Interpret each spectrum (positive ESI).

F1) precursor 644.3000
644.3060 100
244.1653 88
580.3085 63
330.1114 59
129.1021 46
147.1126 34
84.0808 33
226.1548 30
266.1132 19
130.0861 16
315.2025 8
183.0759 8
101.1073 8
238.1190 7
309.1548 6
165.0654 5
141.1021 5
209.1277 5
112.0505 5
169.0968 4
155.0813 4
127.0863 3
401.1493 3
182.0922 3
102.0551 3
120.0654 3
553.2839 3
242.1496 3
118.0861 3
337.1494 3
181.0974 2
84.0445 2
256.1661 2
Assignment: Low-mass fragments fit 147.1126 C6H15N2O2+, 101.1073 C5H13N2+, 84.0808 C5H10N+. Commonly read as 84.0808 (lysine or pipecolate immonium), though other structures fit. RT 0.5 min.

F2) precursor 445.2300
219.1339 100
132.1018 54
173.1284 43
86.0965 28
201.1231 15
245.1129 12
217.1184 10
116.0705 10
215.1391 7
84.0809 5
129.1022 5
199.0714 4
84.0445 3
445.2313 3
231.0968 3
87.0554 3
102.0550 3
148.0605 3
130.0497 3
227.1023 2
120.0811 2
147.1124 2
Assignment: Low-mass fragments fit 116.0705 C5H10NO2+, 86.0965 C5H12N+, 84.0809 C5H10N+. Commonly read as 86.0965 (leucine or isoleucine immonium), though other structures fit. RT 0.6 min.

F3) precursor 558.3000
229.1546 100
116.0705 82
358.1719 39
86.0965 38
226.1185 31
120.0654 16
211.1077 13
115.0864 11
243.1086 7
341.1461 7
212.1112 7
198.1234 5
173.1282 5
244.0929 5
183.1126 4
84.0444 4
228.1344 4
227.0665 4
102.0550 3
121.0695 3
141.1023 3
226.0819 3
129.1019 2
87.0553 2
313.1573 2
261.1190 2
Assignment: Low-mass fragments fit 120.0654 C4H10NO3+, 116.0705 C5H10NO2+, 115.0864 C5H11N2O+, 86.0965 C5H12N+. Commonly read as 86.0965 (leucine or isoleucine immonium), though other structures fit. RT 0.7 min.

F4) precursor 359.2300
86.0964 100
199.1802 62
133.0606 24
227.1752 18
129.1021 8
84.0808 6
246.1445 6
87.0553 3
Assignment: Tentatively Ile-Leu-Asn, CCC(C)C(N)C(=O)NC(CC(C)C)C(=O)NC(CC(N)=O)C(=O)O or a related isomer (C16H30N4O5, [M+H]+). Class: Polypeptides. Confidence 0.51. RT 0.8 min.
Peaks:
246.1445: C10H20N3O4+
227.1752: C12H23N2O2+
199.1802: C11H23N2O+
133.0606: C4H9N2O3+
129.1021: C6H13N2O+
86.0964: C5H12N+
84.0808: C5H10N+
Candidates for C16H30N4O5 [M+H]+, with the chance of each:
Ile-Leu-Asn, CCC(C)C(N)C(=O)NC(CC(C)C)C(=O)NC(CC(N)=O)C(=O)O, p=0.11
Leu-Leu-Asn, CC(C)CC(N)C(=O)NC(CC(C)C)C(=O)NC(CC(N)=O)C(=O)O, p=0.06
Leu-Ile-Asn, CCC(C)C(NC(=O)C(N)CC(C)C)C(=O)NC(CC(N)=O)C(=O)O, p=0.05
Ile-Ile-Asn, CCC(C)C(N)C(=O)NC(C(=O)NC(CC(N)=O)C(=O)O)C(C)CC, p=0.05
other, p=0.73

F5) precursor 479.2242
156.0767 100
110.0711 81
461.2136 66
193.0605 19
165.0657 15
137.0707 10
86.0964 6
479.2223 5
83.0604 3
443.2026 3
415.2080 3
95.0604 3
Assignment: Losses from the precursor: H2O to 461.2136. Low-mass fragments fit 86.0964 C5H12N+. RT 0.8 min.

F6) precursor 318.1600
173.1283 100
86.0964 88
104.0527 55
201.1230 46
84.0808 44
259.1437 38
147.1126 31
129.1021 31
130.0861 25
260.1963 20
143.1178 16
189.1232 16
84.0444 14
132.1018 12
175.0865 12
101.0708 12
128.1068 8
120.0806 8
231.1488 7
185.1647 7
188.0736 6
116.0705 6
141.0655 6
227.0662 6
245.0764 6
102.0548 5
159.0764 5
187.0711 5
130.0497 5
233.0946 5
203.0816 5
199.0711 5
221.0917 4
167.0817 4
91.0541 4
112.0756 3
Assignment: Low-mass fragments fit 159.0764 C6H11N2O3+, 147.1126 C6H15N2O2+, 141.0655 C6H9N2O2+, 120.0806 C8H10N+, 116.0705 C5H10NO2+, 102.0548 C4H8NO2+, 101.0708 C4H9N2O+, 86.0964 C5H12N+, 84.0808 C5H10N+, 84.0444 C4H6NO+. Commonly read as 86.0964 (leucine or isoleucine immonium), 84.0808 (lysine or pipecolate immonium), though other structures fit. RT 0.8 min.

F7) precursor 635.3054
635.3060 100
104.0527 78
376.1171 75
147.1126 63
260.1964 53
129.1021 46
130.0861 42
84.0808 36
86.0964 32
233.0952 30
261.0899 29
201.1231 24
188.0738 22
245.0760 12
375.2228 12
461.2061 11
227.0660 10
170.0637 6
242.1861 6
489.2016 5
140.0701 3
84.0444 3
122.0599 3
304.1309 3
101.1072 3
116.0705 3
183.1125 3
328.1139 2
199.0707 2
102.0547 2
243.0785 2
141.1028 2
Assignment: Low-mass fragments fit 147.1126 C6H15N2O2+, 86.0964 C5H12N+, 84.0808 C5H10N+. Commonly read as 86.0964 (leucine or isoleucine immonium), 84.0808 (lysine or pipecolate immonium), though other structures fit. RT 0.9 min.

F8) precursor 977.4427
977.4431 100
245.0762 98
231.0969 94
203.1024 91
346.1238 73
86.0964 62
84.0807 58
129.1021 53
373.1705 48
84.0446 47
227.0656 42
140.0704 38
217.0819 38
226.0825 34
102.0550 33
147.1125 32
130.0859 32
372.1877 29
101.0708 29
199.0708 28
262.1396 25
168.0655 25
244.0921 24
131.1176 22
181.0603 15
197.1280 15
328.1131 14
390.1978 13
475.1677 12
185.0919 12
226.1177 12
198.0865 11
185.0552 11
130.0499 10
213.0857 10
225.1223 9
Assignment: Low-mass fragments fit 147.1125 C6H15N2O2+, 130.0499 C5H8NO3+, 102.0550 C4H8NO2+, 101.0708 C4H9N2O+, 86.0964 C5H12N+, 84.0807 C5H10N+, 84.0446 C4H6NO+. Commonly read as 86.0964 (leucine or isoleucine immonium), 84.0807 (lysine or pipecolate immonium), 84.0446 (glutamate or glutamine fragment), though other structures fit. RT 0.9 min.

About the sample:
Source: Bacillus cereus
Instrument: Q Exactive
Preparation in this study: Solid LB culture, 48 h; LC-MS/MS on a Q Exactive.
Time: 48 h
Strain: AH187
Medium: LB agar
Genotype: cesD mutant
Title: Baccereus
MassIVE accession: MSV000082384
